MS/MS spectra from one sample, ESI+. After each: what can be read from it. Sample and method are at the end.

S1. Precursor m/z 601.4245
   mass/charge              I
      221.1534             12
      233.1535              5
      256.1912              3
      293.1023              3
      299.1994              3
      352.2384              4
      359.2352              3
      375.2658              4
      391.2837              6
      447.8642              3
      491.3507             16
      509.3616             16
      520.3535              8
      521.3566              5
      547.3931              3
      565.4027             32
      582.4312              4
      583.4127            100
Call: Tentative composition C40H57O4+. RT 28.7 min.

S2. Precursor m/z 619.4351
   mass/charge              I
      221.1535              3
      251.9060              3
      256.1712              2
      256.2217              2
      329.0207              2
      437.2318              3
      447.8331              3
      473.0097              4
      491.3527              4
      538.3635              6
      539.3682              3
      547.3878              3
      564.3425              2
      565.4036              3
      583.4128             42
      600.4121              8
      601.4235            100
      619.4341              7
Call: Ion C40H59O5+, likely [M+H]+ of C40H58O5; structure open. RT 28.0 min.
Peaks:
- 583.4128: C40H55O3+ (loss of 2 H2O)
- 601.4235: C40H57O4+ (loss of H2O)
- 619.4341: precursor

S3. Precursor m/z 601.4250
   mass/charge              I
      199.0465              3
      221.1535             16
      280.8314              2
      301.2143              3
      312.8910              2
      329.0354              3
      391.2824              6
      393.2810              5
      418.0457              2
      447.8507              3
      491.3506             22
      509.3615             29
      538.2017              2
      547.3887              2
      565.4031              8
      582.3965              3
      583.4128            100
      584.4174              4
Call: Tentative composition C40H57O4+. RT 27.3 min.
Peaks:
- 221.1535: C14H21O2+
- 491.3506: C33H47O3+
- 509.3615: C33H49O4+ (loss of C7H8)
- 565.4031: C40H53O2+ (loss of 2 H2O)
- 583.4128: C40H55O3+ (loss of H2O)

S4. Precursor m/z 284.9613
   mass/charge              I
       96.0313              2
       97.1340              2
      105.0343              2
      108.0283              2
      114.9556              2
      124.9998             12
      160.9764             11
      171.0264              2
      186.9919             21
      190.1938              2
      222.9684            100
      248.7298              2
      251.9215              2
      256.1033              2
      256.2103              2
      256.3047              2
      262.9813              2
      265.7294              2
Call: Tentative composition C6H13Cl3O4P+. The call may need more than this one scan. RT 27.5 min.
Chance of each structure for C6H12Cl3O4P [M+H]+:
- Tris(2-chloroethyl) phosphate, O=P(OCCCl)(OCCCl)OCCCl 0.51
- not listed 0.49

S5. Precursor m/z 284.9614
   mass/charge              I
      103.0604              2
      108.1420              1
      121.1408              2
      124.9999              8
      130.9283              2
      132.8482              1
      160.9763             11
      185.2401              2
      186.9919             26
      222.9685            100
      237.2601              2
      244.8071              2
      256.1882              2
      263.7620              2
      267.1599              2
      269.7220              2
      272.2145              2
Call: Tentatively Tris(2-chloroethyl) phosphate, O=P(OCCCl)(OCCCl)OCCCl or a related isomer (C6H12Cl3O4P, [M+H]+). RT 26.7 min.
Chance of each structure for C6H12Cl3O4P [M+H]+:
- Tris(2-chloroethyl) phosphate, O=P(OCCCl)(OCCCl)OCCCl 0.43
- not listed 0.57

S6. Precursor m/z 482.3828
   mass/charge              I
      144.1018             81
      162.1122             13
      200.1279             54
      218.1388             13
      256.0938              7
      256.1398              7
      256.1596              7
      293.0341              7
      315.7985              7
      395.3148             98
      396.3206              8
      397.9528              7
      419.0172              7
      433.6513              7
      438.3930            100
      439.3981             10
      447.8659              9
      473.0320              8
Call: Precursor loses CO2 to 438.3930. Candidate ion formulas, none certain: C28H52NO5+, score 0.35. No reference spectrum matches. RT 26.3 min.

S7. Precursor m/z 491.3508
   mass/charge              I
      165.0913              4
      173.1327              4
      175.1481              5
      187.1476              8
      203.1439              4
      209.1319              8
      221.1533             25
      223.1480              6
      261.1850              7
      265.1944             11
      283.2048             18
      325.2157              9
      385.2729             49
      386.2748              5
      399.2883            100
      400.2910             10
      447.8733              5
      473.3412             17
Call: Precursor loses H2O to 473.3412. Candidate ion formulas, none certain: C33H47O3+, score 0.85. Assuming C33H47O3+: peaks explained: 473.3412 C33H45O2+, 399.2883 C26H39O3+, 385.2729 C25H37O3+, 325.2157 C22H29O2+, 283.2048 C20H27O+, 265.1944 C20H25+, 261.1850 C17H25O2+, 223.1480 C17H19+, 221.1533 C14H21O2+, 209.1319 C16H17+, 203.1439 C14H19O+, 187.1476 C14H19+, 175.1481 C13H19+, 173.1327 C13H17+, 165.0913 C10H13O2+. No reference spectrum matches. RT 24.7 min.

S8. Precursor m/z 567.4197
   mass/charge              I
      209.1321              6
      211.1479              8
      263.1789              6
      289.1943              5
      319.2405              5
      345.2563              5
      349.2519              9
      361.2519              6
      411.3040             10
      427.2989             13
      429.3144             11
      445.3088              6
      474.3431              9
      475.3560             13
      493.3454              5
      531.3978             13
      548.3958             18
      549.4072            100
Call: Ion C40H55O2+, likely [M+H]+ of C40H54O2; structure open. RT 29.4 min.

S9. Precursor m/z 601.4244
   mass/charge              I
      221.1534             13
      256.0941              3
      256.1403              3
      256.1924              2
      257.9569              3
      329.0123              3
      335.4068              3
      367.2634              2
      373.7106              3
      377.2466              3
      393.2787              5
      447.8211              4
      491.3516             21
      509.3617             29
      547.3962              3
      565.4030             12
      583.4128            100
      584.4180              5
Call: Tentative composition C40H57O4+. RT 28.1 min.
Peaks:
- 221.1534: C14H21O2+
- 393.2787: C27H37O2+
- 491.3516: C33H47O3+
- 509.3617: C33H49O4+ (loss of C7H8)
- 565.4030: C40H53O2+ (loss of 2 H2O)
- 583.4128: C40H55O3+ (loss of H2O)

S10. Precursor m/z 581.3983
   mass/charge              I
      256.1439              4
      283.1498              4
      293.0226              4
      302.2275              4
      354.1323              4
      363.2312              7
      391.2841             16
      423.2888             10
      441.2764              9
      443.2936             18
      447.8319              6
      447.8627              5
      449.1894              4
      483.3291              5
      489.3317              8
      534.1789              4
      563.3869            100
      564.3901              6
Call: Precursor loses H2O to 563.3869. Candidate ion formulas, none certain: C32H57N2O5S+, score 0.15. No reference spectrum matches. RT 28.3 min.

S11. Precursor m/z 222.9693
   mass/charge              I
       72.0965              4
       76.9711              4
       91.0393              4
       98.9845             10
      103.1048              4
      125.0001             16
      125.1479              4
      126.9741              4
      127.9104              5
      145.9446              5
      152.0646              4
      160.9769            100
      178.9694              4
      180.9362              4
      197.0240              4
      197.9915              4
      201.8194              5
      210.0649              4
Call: Ion formula C4H10Cl2O4P+; adduct and structure open. May be an in-source fragment. RT 26.0 min.

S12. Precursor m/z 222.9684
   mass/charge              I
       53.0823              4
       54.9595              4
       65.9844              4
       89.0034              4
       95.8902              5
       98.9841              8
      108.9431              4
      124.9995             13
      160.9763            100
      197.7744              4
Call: Tentative composition C4H10Cl2O4P+. Class: Organic phosphoric acids and derivatives. May be an in-source fragment. RT 27.6 min.

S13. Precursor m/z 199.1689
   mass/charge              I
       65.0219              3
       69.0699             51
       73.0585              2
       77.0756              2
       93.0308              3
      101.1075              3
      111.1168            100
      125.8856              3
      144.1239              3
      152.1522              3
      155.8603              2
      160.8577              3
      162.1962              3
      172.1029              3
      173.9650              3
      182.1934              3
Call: Tentative composition C12H23O2+. RT 26.8 min.
Peaks:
- 69.0699: C5H9+
- 111.1168: C8H15+ (loss of C4H8O2)
Chance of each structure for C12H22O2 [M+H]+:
- 1-Octen-3-yl butyrate, C=CC(CCCCC)OC(=O)CCC 0.13
- not listed 0.87

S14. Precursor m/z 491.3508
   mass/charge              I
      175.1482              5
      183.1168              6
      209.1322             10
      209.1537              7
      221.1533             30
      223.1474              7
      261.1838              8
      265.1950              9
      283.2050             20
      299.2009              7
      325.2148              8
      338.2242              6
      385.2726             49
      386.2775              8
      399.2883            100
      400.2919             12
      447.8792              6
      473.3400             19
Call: Precursor loses H2O to 473.3400. Candidate ion formulas, none certain: C33H47O3+, score 0.65. Assuming C33H47O3+: assigned ions: 473.3400 C33H45O2+, 399.2883 C26H39O3+, 385.2726 C25H37O3+, 299.2009 C20H27O2+, 283.2050 C20H27O+, 265.1950 C20H25+, 223.1474 C17H19+, 221.1533 C14H21O2+, 209.1537 C13H21O2+, 209.1322 C16H17+, 183.1168 C14H15+, 175.1482 C13H19+. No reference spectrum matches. RT 24.6 min.

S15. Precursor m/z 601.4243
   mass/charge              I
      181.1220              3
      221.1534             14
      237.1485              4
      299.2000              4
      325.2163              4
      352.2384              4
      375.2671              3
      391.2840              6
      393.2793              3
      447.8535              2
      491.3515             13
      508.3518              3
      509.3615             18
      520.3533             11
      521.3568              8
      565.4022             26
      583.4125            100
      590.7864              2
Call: Tentative composition C40H57O4+. RT 28.9 min.

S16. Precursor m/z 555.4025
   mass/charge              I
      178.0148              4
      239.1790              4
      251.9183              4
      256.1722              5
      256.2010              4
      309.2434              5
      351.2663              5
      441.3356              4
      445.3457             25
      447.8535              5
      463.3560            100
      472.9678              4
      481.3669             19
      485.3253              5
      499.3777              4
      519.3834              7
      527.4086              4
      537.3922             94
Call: Tentative composition C33H56NaO5+. RT 28.7 min.
Peaks:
- 351.2663: C23H36NaO+
- 445.3457: C32H45O+
- 481.3669: C32H49O3+ (loss of CH7NaO2)
- 499.3777: C32H51O4+ (loss of CH5NaO)
- 527.4086: C32H56NaO4+ (loss of CO)
- 537.3922: C33H54NaO4+ (loss of H2O)

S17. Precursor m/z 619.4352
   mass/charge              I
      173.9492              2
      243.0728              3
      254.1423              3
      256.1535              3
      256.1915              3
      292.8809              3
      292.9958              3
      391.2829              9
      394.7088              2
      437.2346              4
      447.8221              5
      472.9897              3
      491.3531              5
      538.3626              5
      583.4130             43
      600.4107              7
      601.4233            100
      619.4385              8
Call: Ion C40H59O5+, likely [M+H]+ of C40H58O5; structure open. A better scan would help confirm this. RT 28.0 min.
Peaks:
- 491.3531: C33H47O3+
- 583.4130: C40H55O3+ (loss of 2 H2O)
- 601.4233: C40H57O4+ (loss of H2O)
- 619.4385: precursor

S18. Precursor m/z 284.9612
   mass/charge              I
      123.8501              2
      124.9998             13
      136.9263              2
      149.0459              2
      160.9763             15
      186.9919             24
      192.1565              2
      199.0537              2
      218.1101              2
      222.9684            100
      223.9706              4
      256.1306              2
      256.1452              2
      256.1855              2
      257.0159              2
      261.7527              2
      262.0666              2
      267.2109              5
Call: Tentative composition C6H13Cl3O4P+. The call may need more than this one scan. RT 26.2 min.
Chance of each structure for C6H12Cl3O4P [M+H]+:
- Tris(2-chloroethyl) phosphate, O=P(OCCCl)(OCCCl)OCCCl 0.51
- not listed 0.49

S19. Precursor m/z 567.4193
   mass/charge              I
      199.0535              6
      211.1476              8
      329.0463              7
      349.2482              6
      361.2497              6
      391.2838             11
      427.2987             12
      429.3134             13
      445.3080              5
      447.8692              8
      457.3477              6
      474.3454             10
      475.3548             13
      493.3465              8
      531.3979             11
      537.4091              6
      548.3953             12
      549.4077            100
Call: Ion C40H55O2+, likely [M+H]+ of C40H54O2; structure open. A better scan would help confirm this. RT 29.1 min.
Peaks:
- 211.1476: C16H19+
- 427.2987: C31H39O+
- 457.3477: C33H45O+
- 493.3465: C36H45O+ (loss of C4H10O)
- 531.3979: C40H51+ (loss of 2 H2O)
- 537.4091: C39H53O+ (loss of CH2O)
- 549.4077: C40H53O+ (loss of H2O)
Chance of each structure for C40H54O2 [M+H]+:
- CC(C#CC1=C(C)CC(O)CC1(C)C)=CC=CC(C)=CC=CC=C(C)C=CC=C(C)C#CC1C(C)CC(O)CC1(C)C 0.14
- not listed 0.86

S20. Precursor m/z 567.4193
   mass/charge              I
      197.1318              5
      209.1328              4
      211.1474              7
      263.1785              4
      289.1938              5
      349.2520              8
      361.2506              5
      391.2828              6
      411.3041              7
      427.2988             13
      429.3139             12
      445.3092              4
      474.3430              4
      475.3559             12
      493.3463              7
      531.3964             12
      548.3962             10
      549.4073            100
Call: Ion C40H55O2+, likely [M+H]+ of C40H54O2; structure open. RT 29.2 min.

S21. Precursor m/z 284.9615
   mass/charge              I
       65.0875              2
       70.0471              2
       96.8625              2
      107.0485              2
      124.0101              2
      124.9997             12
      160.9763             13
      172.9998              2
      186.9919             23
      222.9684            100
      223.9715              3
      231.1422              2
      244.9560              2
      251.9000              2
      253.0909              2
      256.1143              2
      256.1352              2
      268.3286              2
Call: Tentative composition C6H13Cl3O4P+. The call may need more than this one scan. RT 27.7 min.
Chance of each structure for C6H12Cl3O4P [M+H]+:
- Tris(2-chloroethyl) phosphate, O=P(OCCCl)(OCCCl)OCCCl 0.51
- not listed 0.49

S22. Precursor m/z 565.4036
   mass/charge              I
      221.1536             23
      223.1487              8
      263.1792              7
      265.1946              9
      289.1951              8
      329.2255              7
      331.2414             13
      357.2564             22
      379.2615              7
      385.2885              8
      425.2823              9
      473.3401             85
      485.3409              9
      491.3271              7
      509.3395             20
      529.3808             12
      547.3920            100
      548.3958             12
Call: Precursor loses H2O to 547.3920. Candidate ion formulas, none certain: C32H57N2O4S+, score 0.31. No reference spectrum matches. RT 29.0 min.

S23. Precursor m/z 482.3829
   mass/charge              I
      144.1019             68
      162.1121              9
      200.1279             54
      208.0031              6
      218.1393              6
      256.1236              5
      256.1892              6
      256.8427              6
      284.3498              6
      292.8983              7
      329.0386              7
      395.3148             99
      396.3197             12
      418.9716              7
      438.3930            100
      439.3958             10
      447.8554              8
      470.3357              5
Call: Precursor loses CO2 to 438.3930. Candidate ion formulas, none certain: C28H52NO5+, score 0.42. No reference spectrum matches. RT 26.3 min.

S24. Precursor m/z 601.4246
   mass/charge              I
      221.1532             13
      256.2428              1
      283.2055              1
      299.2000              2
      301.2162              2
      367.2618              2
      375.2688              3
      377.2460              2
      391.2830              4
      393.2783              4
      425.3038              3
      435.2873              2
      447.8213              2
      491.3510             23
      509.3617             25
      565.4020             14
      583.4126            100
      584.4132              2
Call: Tentative composition C40H57O4+. RT 28.0 min.

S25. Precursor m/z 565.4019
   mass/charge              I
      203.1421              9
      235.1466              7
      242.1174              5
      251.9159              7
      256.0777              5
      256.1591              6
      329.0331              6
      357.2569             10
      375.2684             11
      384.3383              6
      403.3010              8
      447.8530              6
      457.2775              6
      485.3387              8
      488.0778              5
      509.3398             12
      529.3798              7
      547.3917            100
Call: Precursor loses H2O to 547.3917, C4H8 to 509.3398. Formula: undetermined. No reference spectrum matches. RT 29.3 min.

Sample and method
Sample origin: Cladophora sp.
Mass spectrometer: LTQ Orbitrap
Material: seaweed tissue extract
Extract: ethyl acetate
Dataset: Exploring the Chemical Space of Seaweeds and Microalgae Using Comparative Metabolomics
